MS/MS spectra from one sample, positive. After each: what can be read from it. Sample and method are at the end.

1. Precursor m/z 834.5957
834.598 30 C48H85NO8P+ precursor
185.077 75
184.074 999 C5H15NO4P+
125.000 116 C2H6O4P+
86.097 197 C5H12N+
60.082 35
Which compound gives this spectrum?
Likely the lipid PC 40:6 (C48H84NO8P, [M+H]+). A better scan would help confirm this. Retention time: 764 s.

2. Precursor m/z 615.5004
615.498 999 C39H67O5+ precursor
597.489 80 C39H65O4+ (loss of H2O)
337.272 87
335.260 66 C21H35O3+
261.222 71 C18H29O+
188.929 37
161.132 77 C12H17+
159.117 138 C12H15+
149.132 53 C11H17+
147.117 53 C11H15+
145.102 49 C11H13+
135.117 87 C10H15+
133.102 88 C10H13+
131.086 52 C10H11+
121.102 179 C9H13+
119.086 88 C9H11+
110.912 36
109.102 221 C8H13+
107.086 83 C8H11+
105.071 167 C8H9+
95.086 331 C7H11+
93.070 280 C7H9+
91.932 240
91.055 50 C7H7+
88.113 350
83.086 71 C6H11+
81.071 417 C6H9+
79.055 94 C6H7+
74.097 68
69.071 161 C5H9+
67.055 345 C5H7+
What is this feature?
Ion C39H67O5+, likely [M+H]+ of C39H66O5; structure open. A better scan would help confirm this. Retention time: 766 s.

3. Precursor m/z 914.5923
856.539 119
184.074 999 C5H15NO4P+
125.000 110 C2H6O4P+
91.930 66
86.097 158 C5H12N+
What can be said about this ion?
Tentatively the lipid PC 44:10;O2 (C52H84NO10P, [M+H]+). Retention time: 768 s.

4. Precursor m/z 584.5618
584.562 999 C36H74NO4+ precursor
522.525 24 C34H68NO2+ (loss of C2H6O2)
329.323 11
328.321 151 C20H42NO2+
318.301 26 C18H40NO3+
312.297 56
311.295 451 C20H39O2+
301.294 43
300.290 387 C18H38NO2+
284.296 13
284.267 25
283.264 211 C18H35O2+
256.263 29 C16H34NO+
146.118 59 C7H16NO2+
132.102 58 C6H14NO2+
95.086 13
91.933 48
91.927 10
89.060 10
88.113 66 C5H14N+
88.076 30 C4H10NO+
86.097 9
85.102 25 C6H13+
84.081 11
83.086 15
81.071 10
73.029 45 C3H5O2+
72.082 10
71.086 67 C5H11+
70.066 93 C4H8N+
69.071 11
67.055 9
64.952 41
64.948 12
59.061 33
57.071 43 C4H9+
What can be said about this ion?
Ion C36H74NO4+, likely [M+H]+ of C36H73NO4; structure open. Retention time: 771 s.

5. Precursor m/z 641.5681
623.558 38
607.531 22
606.557 299
605.551 999 C39H73O4+ (loss of 2 H2O)
342.310 38
341.306 327 C21H41O3+
340.293 31
339.290 311 C21H39O3+
265.251 31
135.117 24
123.117 84 C9H15+
121.101 34
109.102 218 C8H13+
97.102 165 C7H13+
95.086 300 C7H11+
93.071 38
91.934 74
91.928 39
85.102 148 C6H13+
83.086 224 C6H11+
81.071 236 C6H9+
73.029 79 C3H5O2+
71.086 304 C5H11+
69.071 239 C5H9+
67.055 151 C5H7+
57.071 274 C4H9+
57.034 28
55.055 97 C4H7+
What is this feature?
Tentative composition C39H77O6+. Retention time: 772 s.

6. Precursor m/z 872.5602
872.552 129 C48H84KNO8P+ precursor
813.613 28
813.476 41
784.598 24
642.463 23
355.283 26
198.090 26
185.077 115
184.074 999
162.956 41 C2H5KO4P+
125.000 152
109.102 20
91.935 60
91.929 80
86.097 334 C5H12N+
67.055 20
What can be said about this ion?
Tentatively the lipid PC 40:6 (C48H84NO8P, [M+K]+). This ion alone may not settle the call. Retention time: 772 s.

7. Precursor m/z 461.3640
396.413 30
359.031 32
354.161 29
264.202 28
150.027 29
149.024 743 C8H5O3+
120.121 22
103.080 23
102.129 284
99.118 91 C7H15+
91.932 110
88.113 30
87.101 25
85.102 999 C6H13+
71.086 800 C5H11+
59.061 211
57.071 680 C4H9+
What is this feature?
Tentatively CC(C)CCCCCCCCOC(=O)c1ccccc1C(=O)OCCCCCCCC(C)C or a related isomer (C29H48O4, [M+H]+). Class: Benzene and substituted derivatives. Retention time: 776 s.
Ranked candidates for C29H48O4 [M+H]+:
  10% CC(C)CCCCCCCCOC(=O)c1ccccc1C(=O)OCCCCCCCC(C)C
  8% 1-O-decyl 2-O-undecyl benzene-1,2-dicarboxylate, CCCCCCCCCCCOC(=O)c1ccccc1C(=O)OCCCCCCCCCC
  5% CC(C)CCCCCCCCCCOC(=O)c1ccccc1C(=O)OCCCCCC(C)C
  4% 1-O-decyl 2-O-(9-methyldecyl) benzene-1,2-dicarboxylate, CCCCCCCCCCOC(=O)c1ccccc1C(=O)OCCCCCCCCC(C)C
  3% 2-O-(8-methylnonyl) 1-O-undecyl benzene-1,2-dicarboxylate, CCCCCCCCCCCOC(=O)c1ccccc1C(=O)OCCCCCCCC(C)C
  70% none of these

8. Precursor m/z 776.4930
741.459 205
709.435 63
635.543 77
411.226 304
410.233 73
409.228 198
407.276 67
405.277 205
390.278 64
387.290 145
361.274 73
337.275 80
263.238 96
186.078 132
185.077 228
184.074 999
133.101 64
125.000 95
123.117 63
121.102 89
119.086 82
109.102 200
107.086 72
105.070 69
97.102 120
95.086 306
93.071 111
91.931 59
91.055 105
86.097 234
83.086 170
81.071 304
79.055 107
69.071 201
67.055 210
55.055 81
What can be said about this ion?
Precursor loses H2O + NH3 to 741.459. By mass alone: 123.117 C9H15+, 121.102 C9H13+, 119.086 C9H11+, 109.102 C8H13+, 107.086 C8H11+, 105.070 C8H9+, 97.102 C7H13+, 95.086 C7H11+, 93.071 C7H9+, 91.055 C7H7+, 86.097 C5H12N+, 83.086 C6H11+, 81.071 C6H9+, 79.055 C6H7+, 69.071 C5H9+, 67.055 C5H7+, 55.055 C4H7+. Retention time: 778 s.

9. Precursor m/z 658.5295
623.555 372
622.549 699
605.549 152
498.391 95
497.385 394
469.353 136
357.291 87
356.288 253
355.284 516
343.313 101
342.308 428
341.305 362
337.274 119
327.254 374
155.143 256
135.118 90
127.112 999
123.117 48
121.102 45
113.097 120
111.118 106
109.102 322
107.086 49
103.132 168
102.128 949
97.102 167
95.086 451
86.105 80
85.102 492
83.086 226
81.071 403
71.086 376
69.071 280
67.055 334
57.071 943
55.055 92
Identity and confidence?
By mass alone: 135.118 C10H15+, 111.118 C8H15+, 109.102 C8H13+, 102.128 C6H16N+, 97.102 C7H13+, 95.086 C7H11+, 85.102 C6H13+, 83.086 C6H11+, 81.071 C6H9+, 71.086 C5H11+, 69.071 C5H9+, 67.055 C5H7+, 57.071 C4H9+, 55.055 C4H7+. Retention time: 778 s.

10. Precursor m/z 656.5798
622.549 92
621.546 447 C39H73O5+ (loss of H2O + NH3)
356.288 24
355.285 210 C21H39O4+
342.309 42
341.306 397 C21H41O3+
299.258 51 C18H35O3+
147.117 20
137.133 27
135.117 24
133.102 21
123.117 41 C9H15+
113.097 84 C7H13O+
111.117 45 C8H15+
111.081 25
109.102 76 C8H13+
103.132 35
102.128 999
97.102 108 C7H13+
95.086 137 C7H11+
85.102 331 C6H13+
83.086 117 C6H11+
81.071 99 C6H9+
71.086 125 C5H11+
69.071 92 C5H9+
69.062 21
67.055 71 C5H7+
57.071 110 C4H9+
Identity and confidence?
Tentative composition C39H78NO6+. Retention time: 778 s.

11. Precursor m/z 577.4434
577.445 999 C33H62NaO6+ precursor
558.673 8
455.512 9
406.302 11
405.297 92 C23H42NaO4+ (loss of C10H20O2)
387.329 42
386.326 42
385.323 36
384.320 27
383.316 182
290.121 8
275.153 8
156.147 9
155.143 113 C10H19O+
137.133 35 C10H17+
132.847 8
96.089 17
95.086 100 C7H11+
91.932 10
86.105 7
85.102 76 C6H13+
82.074 12
81.071 77 C6H9+
72.090 8
71.086 140 C5H11+
67.055 18 C5H7+
57.071 50 C4H9+
What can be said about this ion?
Tentative composition C33H62NaO6+. Retention time: 779 s.

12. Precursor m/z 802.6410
745.591 33
744.590 107 C42H83NO7P+ (loss of C2H6N2)
186.078 25
185.077 72
184.074 999
125.000 108
91.934 23
86.097 171 C5H12N+
60.082 26
Which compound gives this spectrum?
Tentatively the lipid SM 39:3;O3 (C44H85N2O7P, [M+NH4]+). Retention time: 780 s.

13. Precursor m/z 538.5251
521.514 56
520.510 254 C34H66NO2+ (loss of H2O)
502.496 43
299.063 23
282.280 120 C18H36NO+
265.272 122
264.269 999 C18H34N+
252.269 99 C17H34N+
236.238 36
95.086 33
93.070 21
91.931 60
83.086 22
82.066 91 C5H8N+
81.071 27
79.055 22
57.071 20
56.050 25
Identity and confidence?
Tentatively the lipid Cer 34:1;O2 (C34H67NO3, [M+H]+). Retention time: 781 s.

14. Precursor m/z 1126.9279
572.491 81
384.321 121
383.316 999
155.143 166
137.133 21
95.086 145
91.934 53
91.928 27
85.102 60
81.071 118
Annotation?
By mass alone: 95.086 C7H11+, 85.102 C6H13+, 81.071 C6H9+. Retention time: 781 s.

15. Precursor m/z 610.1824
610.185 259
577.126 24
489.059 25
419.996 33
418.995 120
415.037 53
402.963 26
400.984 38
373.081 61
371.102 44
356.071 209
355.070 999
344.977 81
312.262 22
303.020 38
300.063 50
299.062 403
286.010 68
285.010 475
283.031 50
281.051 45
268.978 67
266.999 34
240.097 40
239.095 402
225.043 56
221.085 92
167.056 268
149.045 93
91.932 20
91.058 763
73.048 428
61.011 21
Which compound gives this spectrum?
Reads as siloxane background ion. Retention time: 783 s.

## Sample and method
Organism: Homo sapiens
Mass spectrometer: Q-Exactive
Preparation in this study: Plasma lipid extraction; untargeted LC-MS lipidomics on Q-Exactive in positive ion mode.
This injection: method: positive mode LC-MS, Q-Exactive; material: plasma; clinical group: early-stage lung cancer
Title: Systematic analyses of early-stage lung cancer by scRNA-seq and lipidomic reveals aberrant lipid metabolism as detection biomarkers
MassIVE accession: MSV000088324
